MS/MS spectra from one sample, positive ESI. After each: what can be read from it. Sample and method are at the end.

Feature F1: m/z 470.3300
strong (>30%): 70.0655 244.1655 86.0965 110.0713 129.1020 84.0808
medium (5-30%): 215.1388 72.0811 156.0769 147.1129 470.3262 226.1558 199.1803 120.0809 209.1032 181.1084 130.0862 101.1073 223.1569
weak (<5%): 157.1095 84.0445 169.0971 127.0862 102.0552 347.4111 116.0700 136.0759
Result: Low-mass fragments fit 156.0769 C6H10N3O2+, 147.1129 C6H15N2O2+, 130.0862 C6H12NO2+, 120.0809 C8H10N+, 110.0713 C5H8N3+, 101.1073 C5H13N2+, 86.0965 C5H12N+, 84.0808 C5H10N+, 72.0811 C4H10N+, 70.0655 C4H8N+. Commonly read as 110.0713 (histidine immonium), 86.0965 (leucine or isoleucine immonium), 84.0808 (lysine or pipecolate immonium), though other structures fit. RT 0.7 min.

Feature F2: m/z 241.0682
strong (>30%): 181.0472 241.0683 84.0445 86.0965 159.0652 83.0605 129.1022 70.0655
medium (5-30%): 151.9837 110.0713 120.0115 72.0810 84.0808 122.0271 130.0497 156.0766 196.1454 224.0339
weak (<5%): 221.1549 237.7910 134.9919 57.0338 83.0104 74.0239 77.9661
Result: Neutral losses: C2H4O2 to 181.0472. Low-mass fragments fit 130.0497 C5H8NO3+, 110.0713 C5H8N3+, 84.0445 C4H6NO+, 83.0605 C4H7N2+, 70.0655 C4H8N+. Commonly read as 110.0713 (histidine immonium), 84.0445 (glutamate or glutamine fragment), 70.0655 (proline immonium), though other structures fit. RT 0.7 min.

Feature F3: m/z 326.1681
strong (>30%): 326.1689 [C13H25N3NaO5+ precursor] 70.0654 [C4H8N+] 110.0713 [C5H8N3+] 86.0966 [C5H12N+] 156.0770 [C6H10N3O2+]
medium (5-30%): 213.0845 [C7H14N2NaO4+] 84.0809 [C5H10N+] 72.0811 [C4H10N+] 84.0445 [C4H6NO+] 282.1425 [C11H21N3NaO4+] 227.0999 [C8H16N2NaO4+] 136.0760 [C8H10NO+] 120.0805 [C8H10N+] 169.0584 [C5H10N2NaO3+] 212.0645 [C6H11N3NaO4+] 129.1024 213.1235 [C10H17N2O3+] 116.0708 [C5H10NO2+] 183.1492 [C10H19N2O+] 130.0862 [C6H12NO2+]
weak (<5%): 170.0606 225.1207 [C9H18N2NaO3+] 211.1441 [C11H19N2O2+] 104.0519 178.0618 154.0841 [C6H13NNaO2+] 88.0400 [C3H6NO2+] 102.0548 [C4H8NO2+] 308.1584 [C13H23N3NaO4+] 142.0470 [C4H9NNaO3+] 111.0744 56.0500 [C3H6N+]
Result: C13H25N3NaO5+; most likely C13H25N3O5 as [M+Na]+. No structure assigned. RT 0.6 min.

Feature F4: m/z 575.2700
strong (>30%): 86.0966 [C5H12N+] 70.0654 [C4H8N+] 72.0813 [C4H10N+]
medium (5-30%): 84.0809 [C5H10N+] 102.0549 [C4H8NO2+] 84.0445 [C4H6NO+] 147.0764 [C5H11N2O3+] 201.1236 [C9H17N2O3+] 129.1026 101.0709 [C4H9N2O+] 183.0763 [C8H11N2O3+] 217.0833 [C9H9N6O+] 244.0935 [C9H14N3O5+] 316.1519 133.0606 [C4H9N2O3+] 110.0714 [C5H8N3+] 243.1340 [C11H19N2O4+] 231.0976 [C9H15N2O5+] 132.1018 [C6H14NO2+] 215.1409 358.6842 89.0712 [C3H9N2O+] 168.1919 292.0498 171.2159 143.0121 62.0521
Result: C23H39N6O11+; most likely C23H38N6O11 as [M+H]+. No structure assigned. A better scan would help confirm this. RT 0.7 min.

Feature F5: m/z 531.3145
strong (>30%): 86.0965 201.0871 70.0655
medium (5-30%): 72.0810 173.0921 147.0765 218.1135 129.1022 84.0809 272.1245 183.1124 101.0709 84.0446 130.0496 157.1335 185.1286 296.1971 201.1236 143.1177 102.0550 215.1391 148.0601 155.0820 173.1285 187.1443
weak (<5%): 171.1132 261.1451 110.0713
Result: Low-mass fragments fit 173.1285 C8H17N2O2+, 173.0921 C7H13N2O3+, 157.1335 C8H17N2O+, 147.0765 C5H11N2O3+, 130.0496 C5H8NO3+, 102.0550 C4H8NO2+, 101.0709 C4H9N2O+, 86.0965 C5H12N+, 84.0809 C5H10N+, 84.0446 C4H6NO+, 72.0810 C4H10N+, 70.0655 C4H8N+. Commonly read as 86.0965 (leucine or isoleucine immonium), 84.0809 (lysine or pipecolate immonium), 70.0655 (proline immonium), though other structures fit. RT 0.6 min.

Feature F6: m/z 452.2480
strong (>30%): 452.2483 [C19H35N5NaO6+ precursor] 120.0809 [C8H10N+] 86.0966 [C5H12N+] 70.0654 [C4H8N+] 177.1023 [C10H13N2O+]
medium (5-30%): 324.1886 72.0811 [C4H10N+] 110.0717 [C5H8N3+] 211.1055 [C8H16N2NaO3+] 278.1832 407.2262 [C18H32N4NaO5+] 129.1020 156.0772 [C6H10N3O2+] 84.0446 [C4H6NO+] 84.0809 [C5H10N+] 151.0479 [C5H8N2NaO2+] 169.0579 [C5H10N2NaO3+] 102.0550 [C4H8NO2+] 175.1195 [C6H15N4O2+] 152.0318 [C5H7NNaO3+] 435.2191 205.0977 [C11H13N2O2+] 136.0755 [C8H10NO+]
weak (<5%): 104.0530 306.1748 [C9H25N5NaO5+] 74.0604 [C3H8NO+] 353.2162 [C15H30N4NaO4+] 362.7767 87.0554 [C3H7N2O+] 215.1414 [C13H20NaO+] 311.2343 [C17H31N2O3+] 209.1393 71.0686 69.0701 [C5H9+] 133.0610 77.1072
Result: C19H35N5NaO6+; most likely C19H35N5O6 as [M+Na]+. No structure assigned. RT 0.7 min.

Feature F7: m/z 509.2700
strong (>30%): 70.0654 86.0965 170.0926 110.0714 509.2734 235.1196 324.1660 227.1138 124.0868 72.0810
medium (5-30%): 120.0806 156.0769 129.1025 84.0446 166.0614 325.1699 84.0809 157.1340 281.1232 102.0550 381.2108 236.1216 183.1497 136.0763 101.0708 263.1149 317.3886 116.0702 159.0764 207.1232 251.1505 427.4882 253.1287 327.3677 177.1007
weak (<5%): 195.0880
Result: Low-mass fragments fit 159.0764 C6H11N2O3+, 157.1340 C8H17N2O+, 136.0763 C8H10NO+, 124.0868 C6H10N3+, 120.0806 C8H10N+, 116.0702 C5H10NO2+, 110.0714 C5H8N3+, 102.0550 C4H8NO2+, 101.0708 C4H9N2O+, 86.0965 C5H12N+, 84.0809 C5H10N+, 84.0446 C4H6NO+, 72.0810 C4H10N+, 70.0654 C4H8N+. Commonly read as 120.0806 (phenylalanine immonium), 110.0714 (histidine immonium), 86.0965 (leucine or isoleucine immonium), though other structures fit. RT 0.7 min.

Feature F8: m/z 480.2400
strong (>30%): 120.0809 [C8H10N+] 86.0965 [C5H12N+] 110.0715 [C5H8N3+] 70.0655 [C4H8N+] 480.2413 [C20H35N5NaO7+ precursor] 129.1022 84.0446 [C4H6NO+] 72.0811 [C4H10N+] 156.0764 [C6H10N3O2+] 152.0567 [C5H6N5O+]
medium (5-30%): 84.0810 [C5H10N+] 253.1300 147.0759 [C5H11N2O3+] 130.0499 [C5H8NO3+] 186.0880 235.1200 136.0617 [C5H6N5+] 74.0605 [C3H8NO+] 136.0754 [C8H10NO+] 102.0548 [C4H8NO2+] 205.0987 201.1238 [C9H17N2O3+] 436.2155 [C18H31N5NaO6+] 159.0776 [C9H12NaO+] 217.0835 [C11H14NaO3+] 89.0712 [C3H9N2O+] 133.0613 [C4H9N2O3+] 130.0865 [C6H12NO2+] 97.0290 [C5H5O2+] 56.0500 [C3H6N+] 187.0703 344.6682 166.9704 [C3N2NaO5+] 171.0776 [C10H12NaO+] 116.0703 [C5H10NO2+] 336.2805
Result: Best ion formula, uncertain: C20H35N5NaO7+. Another ion of the same compound would help confirm this. RT 0.7 min.

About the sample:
Species: Mus musculus
Mass spectrometer: Q Exactive
Study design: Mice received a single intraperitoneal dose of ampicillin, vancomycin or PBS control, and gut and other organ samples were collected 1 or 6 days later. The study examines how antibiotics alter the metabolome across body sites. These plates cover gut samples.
This injection: extract: methanol-water (1:1); material: duodenum; method: reverse phase C18, positive ESI, Q Exactive
Data set: ABX 3D Mouse Plates 1-16
Accession: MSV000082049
